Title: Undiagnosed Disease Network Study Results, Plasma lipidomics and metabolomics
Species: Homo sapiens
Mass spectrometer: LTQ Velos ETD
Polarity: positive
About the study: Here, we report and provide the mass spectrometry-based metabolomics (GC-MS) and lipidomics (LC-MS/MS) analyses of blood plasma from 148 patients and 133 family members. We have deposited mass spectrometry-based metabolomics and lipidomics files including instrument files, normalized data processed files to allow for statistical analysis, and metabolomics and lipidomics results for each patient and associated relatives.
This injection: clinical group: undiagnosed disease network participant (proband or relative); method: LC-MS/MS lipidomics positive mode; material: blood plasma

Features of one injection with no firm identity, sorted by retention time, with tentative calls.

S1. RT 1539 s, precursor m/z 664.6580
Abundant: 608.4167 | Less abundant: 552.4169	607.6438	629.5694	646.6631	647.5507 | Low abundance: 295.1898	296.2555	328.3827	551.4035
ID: Composition C43H86NO3+; not identified further. A better scan would help confirm this. Some main peaks are unassigned, so the spectrum may be mixed.

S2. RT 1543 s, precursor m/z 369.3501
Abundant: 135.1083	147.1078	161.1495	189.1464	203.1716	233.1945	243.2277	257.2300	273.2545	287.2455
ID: Composition C27H45+; not identified further. A better scan would help confirm this. Some main peaks are unassigned, so the spectrum may be mixed.

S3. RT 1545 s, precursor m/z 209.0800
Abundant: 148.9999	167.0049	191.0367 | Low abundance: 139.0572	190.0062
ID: Ion formula probably C11H13O4+. A better scan would help confirm this. Some main peaks are unassigned, so the spectrum may be mixed.

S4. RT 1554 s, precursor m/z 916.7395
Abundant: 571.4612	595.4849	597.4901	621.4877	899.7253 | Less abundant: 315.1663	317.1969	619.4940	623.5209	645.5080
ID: Ion formula probably C59H98NO6+. A better scan would help confirm this. (p = 0.87).
Peak assignments: 645.5080: C40H69O6+ | 623.5209: C38H71O6+ | 621.4877: C41H65O4+ | 597.4901: C42H63NO+• | 595.4849: C43H63O+ | 317.1969: C19H27NO3+• | 315.1663: C15H25NO6+•

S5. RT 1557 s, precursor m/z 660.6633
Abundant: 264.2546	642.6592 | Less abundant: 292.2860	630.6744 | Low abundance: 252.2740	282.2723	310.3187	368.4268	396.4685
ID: Composition C44H86NO2+; not identified further. A better scan would help confirm this.

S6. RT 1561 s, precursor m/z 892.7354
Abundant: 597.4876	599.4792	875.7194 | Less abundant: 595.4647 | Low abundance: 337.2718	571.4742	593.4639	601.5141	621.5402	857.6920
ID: Ion formula probably C57H98NO6+. A better scan would help confirm this.

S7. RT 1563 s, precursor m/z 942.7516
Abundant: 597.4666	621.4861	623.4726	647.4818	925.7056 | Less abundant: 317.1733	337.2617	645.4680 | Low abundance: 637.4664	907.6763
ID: Ion formula probably C61H100NO6+. A better scan would help confirm this.

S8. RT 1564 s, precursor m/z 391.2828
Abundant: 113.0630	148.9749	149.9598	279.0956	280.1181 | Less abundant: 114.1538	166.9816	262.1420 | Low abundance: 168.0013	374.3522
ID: Composition C24H39O4+; not identified further. A better scan would help confirm this. Some main peaks are unassigned, so the spectrum may be mixed.

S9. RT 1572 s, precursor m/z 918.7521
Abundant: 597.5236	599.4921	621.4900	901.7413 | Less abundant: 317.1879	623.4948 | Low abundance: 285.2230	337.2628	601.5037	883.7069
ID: Composition C59H100NO6+; not identified further.

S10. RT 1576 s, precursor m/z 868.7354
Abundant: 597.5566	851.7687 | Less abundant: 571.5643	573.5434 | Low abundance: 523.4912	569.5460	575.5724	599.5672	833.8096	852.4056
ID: Composition C55H98NO6+; not identified further. A better scan would help confirm this. Some main peaks are unassigned, so the spectrum may be mixed.

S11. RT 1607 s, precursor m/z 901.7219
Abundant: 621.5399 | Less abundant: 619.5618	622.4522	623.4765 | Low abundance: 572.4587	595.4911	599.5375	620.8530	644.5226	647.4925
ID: Ion formula probably C57H98NaO6+.
Peak assignments: 621.5399: C37H74NaO5+ | 619.5618: C38H76NaO4+

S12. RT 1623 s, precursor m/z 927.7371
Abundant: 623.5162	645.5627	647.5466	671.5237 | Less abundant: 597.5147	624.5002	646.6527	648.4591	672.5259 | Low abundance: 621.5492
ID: Composition C59H100NaO6+; not identified further. A better scan would help confirm this.

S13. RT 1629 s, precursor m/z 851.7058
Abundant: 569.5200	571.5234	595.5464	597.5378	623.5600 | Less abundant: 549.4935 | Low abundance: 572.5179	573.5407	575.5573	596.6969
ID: Composition C53H96NaO6+; not identified further. A better scan would help confirm this.

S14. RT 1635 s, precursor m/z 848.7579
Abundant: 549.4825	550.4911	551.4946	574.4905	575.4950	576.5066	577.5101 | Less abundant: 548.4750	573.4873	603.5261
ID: Composition C53H100NO6+; not identified further. What was isolated is the M+2 isotope of that ion.

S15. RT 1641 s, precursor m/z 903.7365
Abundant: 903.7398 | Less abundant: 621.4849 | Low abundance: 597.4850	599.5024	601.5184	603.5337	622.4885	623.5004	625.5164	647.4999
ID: Ion formula probably C57H100NaO6+.
Peak assignments: 903.7398: C57H100NaO6+ (precursor) | 647.4999: C41H68NaO4+ | 603.5337: C39H71O4+ | 601.5184: C39H69O4+ | 599.5024: C39H67O4+

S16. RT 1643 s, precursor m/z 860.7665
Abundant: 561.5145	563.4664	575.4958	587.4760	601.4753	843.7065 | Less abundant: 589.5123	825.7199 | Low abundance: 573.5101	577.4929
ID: Ion formula probably C54H102NO6+. A better scan would help confirm this.

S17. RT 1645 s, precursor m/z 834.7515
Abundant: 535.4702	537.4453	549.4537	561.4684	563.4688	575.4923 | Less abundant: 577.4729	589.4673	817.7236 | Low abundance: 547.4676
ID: Composition C52H100NO6+; not identified further. A better scan would help confirm this.

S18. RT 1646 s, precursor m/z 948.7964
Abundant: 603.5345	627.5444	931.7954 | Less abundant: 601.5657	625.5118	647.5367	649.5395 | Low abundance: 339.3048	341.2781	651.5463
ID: Composition C61H106NO6+; not identified further. Class: Glycerolipids. A better scan would help confirm this. (p = 0.97).
Peak assignments: 931.7954: C61H105NO5+• | 649.5395: C40H73O6+ | 647.5367: C44H71O3+ | 603.5345: C39H71O4+ | 339.3048: C25H39+

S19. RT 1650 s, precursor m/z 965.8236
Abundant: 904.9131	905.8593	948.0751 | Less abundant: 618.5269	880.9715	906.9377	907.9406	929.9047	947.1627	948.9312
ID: Ion formula probably C61H109N2O6+. Another ion of the same compound would help confirm this. Some main peaks are unassigned, so the spectrum may be mixed.

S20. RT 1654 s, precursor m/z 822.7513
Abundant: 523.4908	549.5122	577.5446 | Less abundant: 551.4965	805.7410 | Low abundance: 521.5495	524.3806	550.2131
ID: Ion formula probably C51H100NO6+.

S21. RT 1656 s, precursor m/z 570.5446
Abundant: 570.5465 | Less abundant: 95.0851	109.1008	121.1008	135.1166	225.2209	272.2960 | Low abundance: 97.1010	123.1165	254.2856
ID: Fragments with one fitting formula: 135.1166 C10H15+, 123.1165 C9H15+, 121.1008 C9H13+, 109.1008 C8H13+, 97.1010 C7H13+, 95.0851 C7H11+. No confident formula. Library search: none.

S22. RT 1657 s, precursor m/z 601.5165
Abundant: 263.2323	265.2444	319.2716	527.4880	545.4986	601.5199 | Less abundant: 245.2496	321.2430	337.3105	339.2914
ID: Ion formula probably C39H69O4+. Some main peaks are unassigned, so the spectrum may be mixed.

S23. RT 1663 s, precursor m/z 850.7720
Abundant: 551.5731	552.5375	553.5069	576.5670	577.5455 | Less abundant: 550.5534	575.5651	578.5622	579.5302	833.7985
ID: Ion formula probably C53H102NO6+. What was isolated is the M+2 isotope of that ion.

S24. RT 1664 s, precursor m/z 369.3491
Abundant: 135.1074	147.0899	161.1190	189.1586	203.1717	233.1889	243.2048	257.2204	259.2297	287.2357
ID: Composition C27H45+; not identified further. A better scan would help confirm this. Some main peaks are unassigned, so the spectrum may be mixed.

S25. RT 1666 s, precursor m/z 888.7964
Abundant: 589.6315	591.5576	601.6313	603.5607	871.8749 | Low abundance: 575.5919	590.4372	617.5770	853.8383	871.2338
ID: Ion formula probably C56H106NO6+.

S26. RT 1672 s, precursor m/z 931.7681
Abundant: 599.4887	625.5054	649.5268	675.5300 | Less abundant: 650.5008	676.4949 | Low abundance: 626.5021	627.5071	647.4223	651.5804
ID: Composition C59H104NaO6+; not identified further. A better scan would help confirm this.

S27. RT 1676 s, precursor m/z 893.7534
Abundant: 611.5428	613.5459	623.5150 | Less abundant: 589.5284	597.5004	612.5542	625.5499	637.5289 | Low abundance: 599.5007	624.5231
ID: Composition C56H102NaO6+; not identified further. A better scan would help confirm this.

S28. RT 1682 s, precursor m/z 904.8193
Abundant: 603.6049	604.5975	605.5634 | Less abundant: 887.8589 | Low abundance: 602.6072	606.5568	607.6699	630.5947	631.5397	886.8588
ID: Ion formula probably C57H108NO6+. What was isolated is the M+2 isotope of that ion.

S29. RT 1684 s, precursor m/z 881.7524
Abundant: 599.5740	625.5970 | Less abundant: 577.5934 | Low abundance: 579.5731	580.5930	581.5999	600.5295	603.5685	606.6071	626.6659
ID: Ion C55H102NaO6+, likely [M+Na]+ of C55H102O6; structure open. A better scan would help confirm this. (p = 0.90)

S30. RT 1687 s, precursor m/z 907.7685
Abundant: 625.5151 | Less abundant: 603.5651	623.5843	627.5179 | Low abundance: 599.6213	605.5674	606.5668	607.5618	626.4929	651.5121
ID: Ion formula probably C57H104NaO6+.
Peak assignments: 603.5651: C38H76NaO3+

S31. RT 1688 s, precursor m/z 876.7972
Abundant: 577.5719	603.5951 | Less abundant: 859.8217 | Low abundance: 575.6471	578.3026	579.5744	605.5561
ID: Ion formula probably C55H106NO6+.

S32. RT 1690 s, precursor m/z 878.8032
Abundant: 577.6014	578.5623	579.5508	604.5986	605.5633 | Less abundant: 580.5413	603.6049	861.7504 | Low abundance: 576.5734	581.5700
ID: Composition C55H106NO6+; not identified further. What was isolated is the M+2 isotope of that ion.

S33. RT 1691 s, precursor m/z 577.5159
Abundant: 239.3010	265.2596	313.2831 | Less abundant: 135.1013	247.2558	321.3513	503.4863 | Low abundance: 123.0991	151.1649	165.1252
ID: Composition C37H69O4+; not identified further. A better scan would help confirm this.

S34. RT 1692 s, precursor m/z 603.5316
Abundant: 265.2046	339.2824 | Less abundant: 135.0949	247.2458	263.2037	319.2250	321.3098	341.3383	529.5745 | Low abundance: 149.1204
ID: Ion formula probably C39H71O4+. Some main peaks are unassigned, so the spectrum may be mixed.
